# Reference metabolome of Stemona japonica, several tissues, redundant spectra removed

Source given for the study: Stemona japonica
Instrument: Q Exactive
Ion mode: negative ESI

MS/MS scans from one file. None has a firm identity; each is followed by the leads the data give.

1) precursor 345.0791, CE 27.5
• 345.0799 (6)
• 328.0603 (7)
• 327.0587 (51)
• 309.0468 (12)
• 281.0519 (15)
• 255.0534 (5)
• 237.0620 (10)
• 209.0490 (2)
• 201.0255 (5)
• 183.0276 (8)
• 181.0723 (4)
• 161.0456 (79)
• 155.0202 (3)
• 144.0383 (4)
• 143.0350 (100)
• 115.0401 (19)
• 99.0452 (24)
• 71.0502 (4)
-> Small ions: 161.0456 C6H9O5-, 143.0350 C6H7O4-, 115.0401 C5H7O3-, 99.0452 C5H7O2-. Commonly read as 161.0456 (hexose fragment), though other structures fit.

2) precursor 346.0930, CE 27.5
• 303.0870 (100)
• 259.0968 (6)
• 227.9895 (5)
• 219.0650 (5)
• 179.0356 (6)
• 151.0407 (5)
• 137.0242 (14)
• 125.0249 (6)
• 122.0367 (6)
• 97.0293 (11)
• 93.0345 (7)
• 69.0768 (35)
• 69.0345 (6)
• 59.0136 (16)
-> Neutral losses: HNCO to 303.0870. Small ions: 125.0249 C6H5O3-, 97.0293 C5H5O2-, 93.0345 C6H5O-, 69.0345 C4H5O-, 59.0136 C2H3O2-.

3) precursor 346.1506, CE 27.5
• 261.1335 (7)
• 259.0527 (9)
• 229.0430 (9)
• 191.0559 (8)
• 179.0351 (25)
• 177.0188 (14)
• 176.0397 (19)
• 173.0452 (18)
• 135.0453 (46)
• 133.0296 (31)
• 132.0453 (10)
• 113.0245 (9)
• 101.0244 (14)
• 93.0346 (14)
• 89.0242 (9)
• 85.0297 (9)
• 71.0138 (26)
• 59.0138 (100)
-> Tentative formulas, best first: C15H24NO8- 0.88. Under C15H24NO8-: peaks explained: 191.0559 C7H11O6-, 179.0351 C9H7O4-, 177.0188 C9H5O4-, 173.0452 C7H9O5-, 135.0453 C8H7O2-, 133.0296 C8H5O2-, 132.0453 C8H6NO-, 113.0245 C5H5O3-, 101.0244 C4H5O3-, 93.0346 C6H5O-, 89.0242 C3H5O3-, 85.0297 C4H5O2-, 71.0138 C3H3O2-, 59.0138 C2H3O2-.

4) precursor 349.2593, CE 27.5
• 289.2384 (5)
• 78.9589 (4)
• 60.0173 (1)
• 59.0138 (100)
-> Ion C18H37O6-, likely [M-H]- of C18H38O6; structure open. Confidence 0.84.
Peak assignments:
59.0138: C2H3O2-
289.2384: C16H33O4- (C2H4O2 lost)

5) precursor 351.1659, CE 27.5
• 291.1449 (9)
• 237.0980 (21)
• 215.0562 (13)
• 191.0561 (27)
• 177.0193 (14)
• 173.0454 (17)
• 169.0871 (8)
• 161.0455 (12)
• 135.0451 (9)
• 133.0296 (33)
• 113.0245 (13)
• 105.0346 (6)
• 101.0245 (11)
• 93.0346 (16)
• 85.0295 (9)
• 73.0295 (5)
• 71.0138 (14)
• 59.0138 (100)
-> Ion formula probably C15H27O9-. Confidence 0.71.
Peak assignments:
59.0138: C2H3O2-
71.0138: C3H3O2-
73.0295: C3H5O2-
85.0295: C4H5O2-
93.0346: C6H5O-
101.0245: C4H5O3-
105.0346: C7H5O-
113.0245: C5H5O3-
133.0296: C8H5O2-
135.0451: C8H7O2-
161.0455: C6H9O5-
169.0871: C9H13O3-
173.0454: C7H9O5-
177.0193: C9H5O4-
191.0561: C7H11O6-
237.0980: C9H17O7-
291.1449: C13H23O7- (C2H4O2 lost)

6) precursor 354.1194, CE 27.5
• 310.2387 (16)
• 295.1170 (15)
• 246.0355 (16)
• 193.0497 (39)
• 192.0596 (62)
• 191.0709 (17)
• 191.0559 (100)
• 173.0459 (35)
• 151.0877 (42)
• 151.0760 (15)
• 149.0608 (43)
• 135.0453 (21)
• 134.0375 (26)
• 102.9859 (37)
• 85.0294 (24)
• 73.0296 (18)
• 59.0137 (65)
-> Ion formula probably C16H20NO8-. Confidence 0.76.
Peak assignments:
59.0137: C2H3O2-
73.0296: C3H5O2-
85.0294: C4H5O2-
134.0375: C8H6O2-•
135.0453: C8H7O2-
149.0608: C9H9O2-
151.0760: C9H11O2-
173.0459: C7H9O5-
191.0559: C7H11O6-
191.0709: C11H11O3-

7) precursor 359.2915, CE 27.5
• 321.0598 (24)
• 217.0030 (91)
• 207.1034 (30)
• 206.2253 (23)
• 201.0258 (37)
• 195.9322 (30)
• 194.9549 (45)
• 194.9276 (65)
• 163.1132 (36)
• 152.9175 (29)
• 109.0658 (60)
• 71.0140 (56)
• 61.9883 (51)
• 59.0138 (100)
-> Small ions: 109.0658 C7H9O-, 71.0140 C3H3O2-, 59.0138 C2H3O2-.

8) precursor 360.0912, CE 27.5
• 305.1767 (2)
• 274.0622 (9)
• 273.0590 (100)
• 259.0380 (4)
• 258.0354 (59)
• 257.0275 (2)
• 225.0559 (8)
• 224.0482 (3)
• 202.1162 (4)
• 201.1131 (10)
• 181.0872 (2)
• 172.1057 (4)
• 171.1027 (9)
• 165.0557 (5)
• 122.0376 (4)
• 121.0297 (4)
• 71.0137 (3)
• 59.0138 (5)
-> Ion formula probably C18H18NO5S-. Confidence 0.71.
Peak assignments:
59.0138: C2H3O2-
165.0557: C9H9O3-
225.0559: C14H9O3-
258.0354: C14H10O3S-•
273.0590: C15H13O3S- (C3H5NO2 lost)

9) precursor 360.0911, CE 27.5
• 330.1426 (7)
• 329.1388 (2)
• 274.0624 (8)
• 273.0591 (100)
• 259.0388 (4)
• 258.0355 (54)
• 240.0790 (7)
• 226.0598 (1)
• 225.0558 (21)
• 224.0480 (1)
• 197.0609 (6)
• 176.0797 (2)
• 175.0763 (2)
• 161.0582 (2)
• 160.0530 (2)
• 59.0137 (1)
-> Ion C18H18NO5S-, likely [M-H]- of C18H19NO5S; structure open. Confidence 0.71.
Peak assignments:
197.0609: C13H9O2-
225.0558: C14H9O3-
258.0355: C14H10O3S-•
273.0591: C15H13O3S- (C3H5NO2 lost)

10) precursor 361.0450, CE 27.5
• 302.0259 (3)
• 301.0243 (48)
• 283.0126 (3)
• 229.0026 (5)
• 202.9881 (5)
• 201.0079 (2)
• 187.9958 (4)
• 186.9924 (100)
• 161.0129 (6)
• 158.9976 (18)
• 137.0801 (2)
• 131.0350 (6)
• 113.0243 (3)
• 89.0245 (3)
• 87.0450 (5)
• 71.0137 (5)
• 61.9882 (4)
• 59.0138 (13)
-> Neutral losses: C2H4O2 to 301.0243. Small ions: 131.0350 C5H7O4-, 59.0138 C2H3O2-.

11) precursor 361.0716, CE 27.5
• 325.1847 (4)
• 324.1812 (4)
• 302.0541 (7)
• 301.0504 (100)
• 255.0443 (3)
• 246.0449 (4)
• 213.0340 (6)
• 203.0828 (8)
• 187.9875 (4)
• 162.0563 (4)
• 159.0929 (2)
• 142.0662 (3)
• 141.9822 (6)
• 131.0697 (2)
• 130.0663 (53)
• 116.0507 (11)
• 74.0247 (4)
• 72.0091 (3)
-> Tentative formulas, best first: C13H17N2O8S- 0.21. Neutral losses: C2H4O2 to 301.0504. Small ions: 130.0663 C9H8N-, 116.0507 C8H6N-.

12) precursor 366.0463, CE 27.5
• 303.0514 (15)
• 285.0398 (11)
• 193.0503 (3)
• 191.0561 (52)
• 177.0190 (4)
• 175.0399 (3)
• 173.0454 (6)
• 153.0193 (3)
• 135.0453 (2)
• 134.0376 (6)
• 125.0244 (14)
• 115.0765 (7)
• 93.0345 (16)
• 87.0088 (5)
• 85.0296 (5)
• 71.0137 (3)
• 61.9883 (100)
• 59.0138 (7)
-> Tentative formulas, best first: C15H12NO10- 0.89. Under C15H12NO10-: fragment formulas: 177.0190 C9H5O4-, 125.0244 C6H5O3-, 93.0345 C6H5O-, 87.0088 C3H3O3-, 85.0296 C4H5O2-, 59.0138 C2H3O2-.

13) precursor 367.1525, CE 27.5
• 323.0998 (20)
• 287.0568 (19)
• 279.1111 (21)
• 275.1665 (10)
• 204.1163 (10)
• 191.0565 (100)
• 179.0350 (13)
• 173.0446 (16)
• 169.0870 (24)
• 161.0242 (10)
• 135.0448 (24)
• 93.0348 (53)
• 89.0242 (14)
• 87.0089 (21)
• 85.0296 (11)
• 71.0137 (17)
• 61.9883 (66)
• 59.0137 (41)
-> Small ions: 93.0348 C6H5O-, 89.0242 C3H5O3-, 87.0089 C3H3O3-, 85.0296 C4H5O2-, 71.0137 C3H3O2-, 59.0137 C2H3O2-. Commonly read as 93.0348 (phenolate), though other structures fit.

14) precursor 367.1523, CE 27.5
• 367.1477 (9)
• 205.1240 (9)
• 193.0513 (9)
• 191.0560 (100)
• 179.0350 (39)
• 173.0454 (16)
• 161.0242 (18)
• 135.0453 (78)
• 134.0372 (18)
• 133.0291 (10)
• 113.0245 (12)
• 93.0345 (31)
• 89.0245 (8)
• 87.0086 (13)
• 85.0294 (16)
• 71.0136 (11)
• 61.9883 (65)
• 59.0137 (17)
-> Tentative formulas, best first: C17H23N2O7- 0.13. Small ions: 113.0245 C5H5O3-, 93.0345 C6H5O-, 89.0245 C3H5O3-, 87.0086 C3H3O3-, 85.0294 C4H5O2-, 71.0136 C3H3O2-, 59.0137 C2H3O2-. Commonly read as 93.0345 (phenolate), though other structures fit.

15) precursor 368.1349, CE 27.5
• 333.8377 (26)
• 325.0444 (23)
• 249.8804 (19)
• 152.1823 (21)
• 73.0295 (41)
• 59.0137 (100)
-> Ion formula probably C17H22NO8-. Confidence 0.61.
Peak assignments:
59.0137: C2H3O2-
73.0295: C3H5O2-
